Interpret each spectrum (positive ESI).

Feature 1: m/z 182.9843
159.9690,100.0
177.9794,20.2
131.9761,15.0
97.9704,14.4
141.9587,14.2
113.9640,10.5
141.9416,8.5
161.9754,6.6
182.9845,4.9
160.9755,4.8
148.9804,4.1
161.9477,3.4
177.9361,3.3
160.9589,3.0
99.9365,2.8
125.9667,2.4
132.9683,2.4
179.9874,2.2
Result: Reads as inorganic or metal-containing ion. (p = 0.80). Observed at 10.0 min.

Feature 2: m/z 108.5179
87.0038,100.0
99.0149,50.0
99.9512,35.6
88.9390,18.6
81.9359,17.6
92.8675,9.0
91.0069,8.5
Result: Reads as inorganic or metal-containing ion. A better scan would help confirm this. (p = 0.78). Observed at 10.0 min.

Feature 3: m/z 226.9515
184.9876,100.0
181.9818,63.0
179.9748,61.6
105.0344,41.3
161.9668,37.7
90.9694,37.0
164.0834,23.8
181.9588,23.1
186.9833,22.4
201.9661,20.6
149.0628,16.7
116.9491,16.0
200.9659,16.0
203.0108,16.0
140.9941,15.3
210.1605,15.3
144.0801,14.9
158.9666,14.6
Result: Reads as inorganic or metal-containing ion. A better scan would help confirm this. (p = 0.78). Observed at 10.0 min.

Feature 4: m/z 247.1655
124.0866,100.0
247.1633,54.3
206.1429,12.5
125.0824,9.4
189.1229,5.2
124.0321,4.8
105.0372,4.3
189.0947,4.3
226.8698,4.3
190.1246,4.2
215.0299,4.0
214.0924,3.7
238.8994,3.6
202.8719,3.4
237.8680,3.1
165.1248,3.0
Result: Possibly a dimer of the ion at 124.0866. Ranked ion formulas (unconfirmed): C11H23N2O4+ 0.16. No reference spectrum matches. Observed at 10.0 min.

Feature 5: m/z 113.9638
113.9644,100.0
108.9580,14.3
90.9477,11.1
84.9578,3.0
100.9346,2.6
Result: Likely iron adduct ion: FeC2H4NO+. A better scan would help confirm this. (p = 0.95). Observed at 10.0 min.

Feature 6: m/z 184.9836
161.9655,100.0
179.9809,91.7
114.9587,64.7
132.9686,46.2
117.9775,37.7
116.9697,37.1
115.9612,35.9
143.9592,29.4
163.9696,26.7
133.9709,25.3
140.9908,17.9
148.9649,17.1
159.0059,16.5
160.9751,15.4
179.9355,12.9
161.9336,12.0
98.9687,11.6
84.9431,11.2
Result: Reads as inorganic or metal-containing ion. (p = 0.80). Observed at 10.0 min.

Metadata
Sample origin: Homo sapiens
Acquired on: maXis
Study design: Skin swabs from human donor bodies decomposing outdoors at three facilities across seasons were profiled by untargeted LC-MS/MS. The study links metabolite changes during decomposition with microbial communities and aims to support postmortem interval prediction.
Sample: method: reverse phase C18, positive ESI, maXis II; extract: 80% methanol; treatment: decomposition of donor body outdoors; material: skin swab; clinical group: deceased
Data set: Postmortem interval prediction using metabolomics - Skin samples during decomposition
